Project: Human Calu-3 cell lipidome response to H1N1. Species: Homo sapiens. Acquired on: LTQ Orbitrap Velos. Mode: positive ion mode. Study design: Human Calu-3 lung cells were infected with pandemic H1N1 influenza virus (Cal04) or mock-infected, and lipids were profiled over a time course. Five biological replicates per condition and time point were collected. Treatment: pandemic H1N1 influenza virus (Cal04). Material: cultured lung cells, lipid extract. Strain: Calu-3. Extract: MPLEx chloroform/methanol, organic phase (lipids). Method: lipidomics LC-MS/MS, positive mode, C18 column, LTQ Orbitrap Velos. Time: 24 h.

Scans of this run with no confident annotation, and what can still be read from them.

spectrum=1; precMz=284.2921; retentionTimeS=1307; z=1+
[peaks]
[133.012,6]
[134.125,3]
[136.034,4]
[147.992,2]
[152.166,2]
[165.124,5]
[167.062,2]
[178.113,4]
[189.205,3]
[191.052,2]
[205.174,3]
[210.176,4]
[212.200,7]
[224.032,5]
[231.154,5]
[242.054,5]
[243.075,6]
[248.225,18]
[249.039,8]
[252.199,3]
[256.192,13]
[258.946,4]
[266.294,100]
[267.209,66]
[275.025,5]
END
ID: Best ion formula, uncertain: C18H38NO+. May be an in-source fragment. Much of the strong signal is not assigned to this ion.

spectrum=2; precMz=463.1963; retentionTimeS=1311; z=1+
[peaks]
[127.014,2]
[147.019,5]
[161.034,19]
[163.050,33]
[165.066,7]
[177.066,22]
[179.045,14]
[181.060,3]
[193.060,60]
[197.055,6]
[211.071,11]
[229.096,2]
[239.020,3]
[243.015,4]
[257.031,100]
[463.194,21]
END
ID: Formula candidates: C21H37O7P2+ (98% of fragment height).

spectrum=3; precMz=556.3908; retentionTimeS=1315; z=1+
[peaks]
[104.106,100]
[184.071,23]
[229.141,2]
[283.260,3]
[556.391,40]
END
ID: Small ions: 104.106 C5H14NO+. Possible markers: 104.106 (choline). Formula candidates: C29H54N3O7+ (94% of fragment height); C27H59NO8P+ (100% of fragment height).

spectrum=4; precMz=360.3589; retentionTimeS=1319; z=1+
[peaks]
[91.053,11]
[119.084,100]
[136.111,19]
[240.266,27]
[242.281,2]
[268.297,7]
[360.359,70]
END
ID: [M]+ of C25H46N; a weak lead is (4-ethylphenyl)methyl-dimethyl-tetradecylazanium, CCCCCCCCCCCCCC[N+](C)(C)Cc1ccc(CC)cc1 or something close to it. Likely class: Benzene and substituted derivatives.
Candidates for C25H46N [M]+, with the chance of each: (4-ethylphenyl)methyl-dimethyl-tetradecylazanium, CCCCCCCCCCCCCC[N+](C)(C)Cc1ccc(CC)cc1 (36%); not listed (64%)
Annotated peaks: m/z 360.359 C25H46N+ (precursor); m/z 268.297 C18H38N+; m/z 240.266 C16H34N+; m/z 136.111 C9H14N+; m/z 119.084 C9H11+; m/z 91.053 C7H7+

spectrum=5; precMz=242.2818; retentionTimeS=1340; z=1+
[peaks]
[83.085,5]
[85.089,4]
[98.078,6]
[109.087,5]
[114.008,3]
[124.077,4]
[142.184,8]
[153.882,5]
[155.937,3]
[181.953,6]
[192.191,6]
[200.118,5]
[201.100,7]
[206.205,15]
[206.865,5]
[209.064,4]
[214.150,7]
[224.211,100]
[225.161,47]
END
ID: Best ion formula, uncertain: C16H36N+. Much of the strong signal is not assigned to this ion.

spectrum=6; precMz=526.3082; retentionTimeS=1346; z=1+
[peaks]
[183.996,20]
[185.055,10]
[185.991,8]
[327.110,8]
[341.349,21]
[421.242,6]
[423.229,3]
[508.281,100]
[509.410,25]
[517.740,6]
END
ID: Ion formula C24H49NO9P+; adduct and structure open. A better scan would help confirm this.

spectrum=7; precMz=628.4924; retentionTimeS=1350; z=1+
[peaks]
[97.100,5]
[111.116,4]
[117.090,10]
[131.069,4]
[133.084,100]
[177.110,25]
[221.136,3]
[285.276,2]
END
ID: [M+NH4]+ of C32H66O10; a weak lead is CCCCCCCCCCCCCCOCCOCCOCCOCCOCCOCCOCCOCCOCCO or something close to it. Likely class: Organooxygen compounds.
Candidates for C32H66O10 [M+NH4]+, with the chance of each: CCCCCCCCCCCCCCOCCOCCOCCOCCOCCOCCOCCOCCOCCO (31%); not listed (69%)
Annotated peaks: m/z 177.110 C8H17O4+; m/z 133.084 C6H13O3+; m/z 117.090 C6H13O2+; m/z 97.100 C7H13+

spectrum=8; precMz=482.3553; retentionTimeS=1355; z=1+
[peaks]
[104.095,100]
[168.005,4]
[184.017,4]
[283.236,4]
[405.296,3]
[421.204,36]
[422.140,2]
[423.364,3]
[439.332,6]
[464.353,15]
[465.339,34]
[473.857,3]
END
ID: Ion formula C24H53NO6P+; adduct and structure open. A better scan would help confirm this. Much of the strong signal is not assigned to this ion.
